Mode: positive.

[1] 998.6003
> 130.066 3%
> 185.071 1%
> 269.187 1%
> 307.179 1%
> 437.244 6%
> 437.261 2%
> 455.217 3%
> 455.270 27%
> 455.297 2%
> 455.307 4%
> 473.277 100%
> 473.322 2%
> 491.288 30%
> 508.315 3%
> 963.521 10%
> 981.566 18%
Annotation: Precursor loses NH3 to 981.566. Likely formula C30H38N2O4 ([2M+NH4]+, ion C60H80N5O8+). Another ion of the same compound would help confirm this. RT = 4.9 min

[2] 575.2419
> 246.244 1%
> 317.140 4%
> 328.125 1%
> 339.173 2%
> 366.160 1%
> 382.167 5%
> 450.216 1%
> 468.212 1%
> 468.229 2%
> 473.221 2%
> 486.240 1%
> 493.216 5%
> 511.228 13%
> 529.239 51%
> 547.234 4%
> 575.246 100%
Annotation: Precursor loses CH2O2 to 529.239, CH2O2 + H2O to 511.228. Tentative formulas, best first: C29H39N2O8S+ (100% of fragment height); C25H39N2O13+ (100% of fragment height). RT = 4.9 min

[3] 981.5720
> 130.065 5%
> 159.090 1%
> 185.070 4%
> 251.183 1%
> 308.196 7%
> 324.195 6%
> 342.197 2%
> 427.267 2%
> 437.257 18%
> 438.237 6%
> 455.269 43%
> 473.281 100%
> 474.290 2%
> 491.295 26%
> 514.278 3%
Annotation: Ion formula probably C60H77N4O8+. Another ion of the same compound would help confirm this. RT = 4.9 min

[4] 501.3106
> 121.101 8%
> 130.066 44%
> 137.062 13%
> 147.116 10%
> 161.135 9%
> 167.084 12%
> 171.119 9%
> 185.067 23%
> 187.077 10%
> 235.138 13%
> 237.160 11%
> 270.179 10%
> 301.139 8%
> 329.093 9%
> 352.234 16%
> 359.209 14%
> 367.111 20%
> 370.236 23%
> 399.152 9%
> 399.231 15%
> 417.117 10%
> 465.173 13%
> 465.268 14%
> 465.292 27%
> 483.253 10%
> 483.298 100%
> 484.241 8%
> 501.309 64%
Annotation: Precursor loses H2O to 483.298, 2 H2O to 465.292. Low-mass fragments fit 130.066 C9H8N+. RT = 5.0 min

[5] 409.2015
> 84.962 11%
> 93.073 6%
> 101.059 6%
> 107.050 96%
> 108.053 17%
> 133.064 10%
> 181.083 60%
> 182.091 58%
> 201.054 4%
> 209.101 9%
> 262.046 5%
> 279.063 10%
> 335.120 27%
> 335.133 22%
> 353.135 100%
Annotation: Likely formula C25H28O5 ([M+H]+, ion C25H29O5+). RT = 5.0 min

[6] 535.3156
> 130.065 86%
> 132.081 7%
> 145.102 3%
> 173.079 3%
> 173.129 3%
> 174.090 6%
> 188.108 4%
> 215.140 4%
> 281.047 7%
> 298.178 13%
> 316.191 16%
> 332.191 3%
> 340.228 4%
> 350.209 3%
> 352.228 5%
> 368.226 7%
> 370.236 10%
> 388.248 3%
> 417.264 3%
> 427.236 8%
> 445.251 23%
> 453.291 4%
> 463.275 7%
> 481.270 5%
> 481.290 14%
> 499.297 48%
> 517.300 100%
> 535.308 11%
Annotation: Precursor loses H2O to 517.300, 2 H2O to 499.297. Ion formula probably C32H43N2O5+. RT = 5.0 min

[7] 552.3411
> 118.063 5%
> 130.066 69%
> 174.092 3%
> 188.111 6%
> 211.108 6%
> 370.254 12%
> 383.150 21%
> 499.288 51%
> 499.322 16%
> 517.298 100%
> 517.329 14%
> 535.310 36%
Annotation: Precursor loses NH3 to 535.310. Ion formula probably C32H46N3O5+. Another ion of the same compound would help confirm this. RT = 5.0 min

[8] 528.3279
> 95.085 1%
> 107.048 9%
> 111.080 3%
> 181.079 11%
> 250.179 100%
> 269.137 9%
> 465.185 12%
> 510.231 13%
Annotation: Tentative formulas, best first: C24H51NO9P+ (76% of fragment height). RT = 5.1 min

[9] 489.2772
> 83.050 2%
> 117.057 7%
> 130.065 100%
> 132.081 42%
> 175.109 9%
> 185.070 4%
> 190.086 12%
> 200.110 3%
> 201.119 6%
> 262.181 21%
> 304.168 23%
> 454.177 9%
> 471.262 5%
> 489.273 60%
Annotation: Low-mass fragments fit 132.081 C9H10N+, 130.065 C9H8N+. RT = 5.2 min

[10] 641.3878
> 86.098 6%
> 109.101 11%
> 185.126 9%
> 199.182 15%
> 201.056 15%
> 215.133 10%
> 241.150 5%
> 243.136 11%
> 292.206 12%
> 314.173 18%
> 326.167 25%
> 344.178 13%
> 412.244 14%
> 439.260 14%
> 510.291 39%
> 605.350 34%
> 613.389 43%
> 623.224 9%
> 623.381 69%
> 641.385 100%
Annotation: Precursor loses CO to 613.389. Low-mass fragments fit 109.101 C8H13+. RT = 5.2 min

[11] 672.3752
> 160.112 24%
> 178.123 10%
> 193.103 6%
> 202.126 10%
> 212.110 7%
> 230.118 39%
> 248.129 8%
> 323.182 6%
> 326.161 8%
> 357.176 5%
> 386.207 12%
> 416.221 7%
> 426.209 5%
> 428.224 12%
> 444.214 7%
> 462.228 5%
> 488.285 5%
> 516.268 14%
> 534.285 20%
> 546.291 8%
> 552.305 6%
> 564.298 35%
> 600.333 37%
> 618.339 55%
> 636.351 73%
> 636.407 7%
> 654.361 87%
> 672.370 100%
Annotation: Precursor loses H2O to 654.361, 2 H2O to 636.351, 3 H2O to 618.339. Ion formula probably C37H54NO10+. RT = 5.4 min

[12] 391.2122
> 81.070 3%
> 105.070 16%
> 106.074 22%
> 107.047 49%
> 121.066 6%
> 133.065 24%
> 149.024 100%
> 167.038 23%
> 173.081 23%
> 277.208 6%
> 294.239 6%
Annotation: Ion formula probably C22H31O6+. Another ion of the same compound would help confirm this. RT = 5.6 min

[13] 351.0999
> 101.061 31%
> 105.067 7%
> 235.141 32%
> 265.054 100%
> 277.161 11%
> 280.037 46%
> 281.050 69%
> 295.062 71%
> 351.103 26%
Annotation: Ion formula C19H20KO4+; adduct and structure open. Another ion of the same compound would help confirm this. RT = 5.6 min

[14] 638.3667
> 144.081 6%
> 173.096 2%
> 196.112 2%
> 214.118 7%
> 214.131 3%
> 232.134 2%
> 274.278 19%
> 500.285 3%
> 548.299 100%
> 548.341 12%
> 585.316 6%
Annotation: Tentative formulas, best first: C30H57NO11P+ (95% of fragment height). RT = 5.7 min

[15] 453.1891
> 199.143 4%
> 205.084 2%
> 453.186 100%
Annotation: Ion formula probably C26H29O7+. Another ion of the same compound would help confirm this. RT = 5.9 min

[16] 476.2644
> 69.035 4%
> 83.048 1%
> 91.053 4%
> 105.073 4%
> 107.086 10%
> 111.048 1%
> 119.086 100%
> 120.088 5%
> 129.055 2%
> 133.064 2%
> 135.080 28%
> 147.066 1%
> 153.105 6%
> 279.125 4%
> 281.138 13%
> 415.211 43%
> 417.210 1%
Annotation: Low-mass fragments fit 119.086 C9H11+, 107.086 C8H11+. Tentative formulas, best first: C26H38NO7+ (84% of fragment height). RT = 6.0 min

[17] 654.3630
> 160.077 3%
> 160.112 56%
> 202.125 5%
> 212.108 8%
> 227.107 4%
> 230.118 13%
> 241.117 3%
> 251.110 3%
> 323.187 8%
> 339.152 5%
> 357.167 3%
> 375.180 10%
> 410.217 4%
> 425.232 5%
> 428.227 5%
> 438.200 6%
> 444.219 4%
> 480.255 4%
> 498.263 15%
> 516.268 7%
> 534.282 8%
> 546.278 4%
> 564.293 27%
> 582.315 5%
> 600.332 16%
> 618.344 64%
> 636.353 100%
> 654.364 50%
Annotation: Precursor loses H2O to 636.353, 2 H2O to 618.344, 3 H2O to 600.332. Low-mass fragments fit 160.112 C11H14N+. Tentative formulas, best first: C37H52NO9+ (97% of fragment height); C30H57NO12P+ (97% of fragment height); C35H53NNaO9+ (97% of fragment height). If right, neutral C37H51NO9, [M+H]+. RT = 6.1 min

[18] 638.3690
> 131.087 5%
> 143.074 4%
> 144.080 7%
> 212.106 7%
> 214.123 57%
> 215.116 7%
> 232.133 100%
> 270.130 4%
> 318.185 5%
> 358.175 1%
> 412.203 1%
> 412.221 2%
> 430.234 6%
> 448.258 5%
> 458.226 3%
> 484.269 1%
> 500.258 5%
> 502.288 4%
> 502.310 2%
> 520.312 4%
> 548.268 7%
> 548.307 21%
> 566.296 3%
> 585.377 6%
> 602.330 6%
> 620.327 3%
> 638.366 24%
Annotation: Tentative formulas, best first: C30H57NO11P+ (92% of fragment height). RT = 6.2 min

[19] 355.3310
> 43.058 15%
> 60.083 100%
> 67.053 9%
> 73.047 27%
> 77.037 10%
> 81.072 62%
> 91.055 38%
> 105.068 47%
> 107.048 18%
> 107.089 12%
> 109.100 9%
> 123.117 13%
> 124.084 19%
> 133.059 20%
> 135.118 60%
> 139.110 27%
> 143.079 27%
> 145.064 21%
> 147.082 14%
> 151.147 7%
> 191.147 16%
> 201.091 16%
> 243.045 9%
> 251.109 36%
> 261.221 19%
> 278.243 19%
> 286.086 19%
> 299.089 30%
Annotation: Low-mass fragments fit 135.118 C10H15+, 123.117 C9H15+, 91.055 C7H7+. RT = 6.4 min

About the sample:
Source given for the study: unidentified soil organisms
Acquired on: TripleTOF 5600
Material: soil
Method: positive mode, TripleTOF 5600
Study: Nitrogen deposition soil samples
